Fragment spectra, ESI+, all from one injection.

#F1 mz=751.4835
mass=131.0760, height=1; mass=679.4605, height=6 <C33H68NaO12+ (C3H4O2 lost)>; mass=680.4736, height=2; mass=751.4836, height=100 <C36H72NaO14+ (precursor)>
ID: Tentative composition C36H72NaO14+. Another ion of the same compound would help confirm this. Retention time: 6.4 min.

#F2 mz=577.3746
mass=97.0706, height=10; mass=109.0702, height=20; mass=141.0231, height=47; mass=142.0280, height=4;
mass=149.1021, height=5; mass=159.0332, height=10; mass=161.1379, height=5; mass=185.1352, height=5;
mass=203.1465, height=9; mass=229.1616, height=5 <C16H21O+>; mass=231.1779, height=6; mass=253.2006, height=10;
mass=257.1930, height=29 <C18H25O+>; mass=258.1968, height=6; mass=271.2078, height=15 <C19H27O+>; mass=299.2381, height=7 <C21H31O+>;
mass=365.3213, height=15 <C27H41+>; mass=383.3331, height=100 <C27H43O+>; mass=384.3374, height=41; mass=385.3425, height=5;
mass=401.3436, height=29 <C27H45O2+>; mass=402.3469, height=12
ID: Likely formula C33H52O8 ([M+H]+, ion C33H53O8+). Class: Steroids and steroid derivatives. Retention time: 6.5 min.

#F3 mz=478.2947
mass=104.1128, height=5; mass=184.0780, height=23; mass=306.2822, height=100 <C20H36NO+>; mass=307.2860, height=25;
mass=308.2893, height=3; mass=337.2783, height=6; mass=431.2496, height=3; mass=439.2801, height=3;
mass=449.2568, height=3; mass=450.2646, height=2; mass=475.2895, height=9; mass=475.7953, height=8;
mass=476.2962, height=3
ID: The ion is C23H45NO7P+. Class: Glycerophospholipids. This scan alone may not settle the call. Retention time: 6.4 min.

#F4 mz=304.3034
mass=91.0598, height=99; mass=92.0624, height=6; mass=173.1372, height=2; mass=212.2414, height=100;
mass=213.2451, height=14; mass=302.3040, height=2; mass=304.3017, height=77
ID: The ion is C21H38N+. This scan alone may not settle the call. Much of the strong signal is not assigned to this ion. Retention time: 6.5 min.

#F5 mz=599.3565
mass=163.0046, height=6; mass=181.0158, height=4; mass=199.0256, height=35 <C8H7O6+>; mass=217.0353, height=44 <C8H9O7+>;
mass=257.1944, height=8; mass=271.2086, height=6 <C19H27O+>; mass=293.0198, height=6; mass=383.3348, height=20 <C27H43O+>;
mass=384.3361, height=8; mass=405.3133, height=15 <C27H42NaO+>; mass=406.3184, height=8; mass=423.3265, height=100 <C27H44NaO2+>;
mass=424.3291, height=32; mass=425.3307, height=4; mass=441.3367, height=42; mass=442.3384, height=14;
mass=465.3365, height=9; mass=531.3030, height=6; mass=555.3029, height=5; mass=573.3136, height=4;
mass=596.8389, height=4; mass=599.3571, height=66 <C33H52NaO8+ (precursor)>
ID: Likely formula C33H52O8 ([M+Na]+, ion C33H52NaO8+). Another ion of the same compound would help confirm this. Retention time: 6.6 min.

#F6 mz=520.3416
mass=86.1020, height=4; mass=104.1122, height=21; mass=125.0046, height=6; mass=184.0775, height=100 <C12H10NO+>;
mass=185.0805, height=6; mass=258.1142, height=3; mass=337.2763, height=3; mass=502.3308, height=3;
mass=520.3408, height=18 <C26H51NO7P+ (precursor)>
ID: Likely formula C26H50NO7P ([M+H]+, ion C26H51NO7P+). Class: Glycerophospholipids. Retention time: 6.4 min.

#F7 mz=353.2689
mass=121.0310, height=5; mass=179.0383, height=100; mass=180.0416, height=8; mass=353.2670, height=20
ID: Tentative composition C21H37O4+. This scan alone may not settle the call. Much of the strong signal is not assigned to this ion. Retention time: 6.4 min.

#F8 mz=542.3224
mass=86.1020, height=6; mass=104.1120, height=42; mass=123.0479, height=11; mass=123.1210, height=4;
mass=146.9863, height=29; mass=147.0472, height=6; mass=161.1366, height=3; mass=184.0770, height=12 <C12H10NO+>;
mass=333.2453, height=17 <C21H33O3+>; mass=334.2498, height=4; mass=337.2035, height=4; mass=337.2752, height=12;
mass=338.2799, height=4; mass=347.2971, height=6 <C23H39O2+>; mass=357.2449, height=5 <C23H33O3+>; mass=367.3408, height=7;
mass=395.4856, height=3; mass=483.1662, height=4; mass=483.2492, height=100 <C23H41NaO7P+ (C3H9N lost)>; mass=484.2527, height=29;
mass=485.2560, height=6; mass=542.3250, height=18 <C26H50NNaO7P+ (precursor)>
ID: Likely formula C26H50NO7P ([M+Na]+, ion C26H50NNaO7P+). Class: Glycerophospholipids. Retention time: 6.5 min.

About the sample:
Organism: Mus musculus
Instrument: impact
Preparation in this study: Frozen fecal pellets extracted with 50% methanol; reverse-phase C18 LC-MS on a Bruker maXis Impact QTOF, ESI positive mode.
Infection phase: post
Time: day 28 post-infection
Latitude and longitude as deposited: 32.84 N, 117.26 W
Treatment: uninfected control
Method: LC-MS C18 positive ESI, maXis Impact
Material: feces
Extract: 50% methanol
Health: healthy
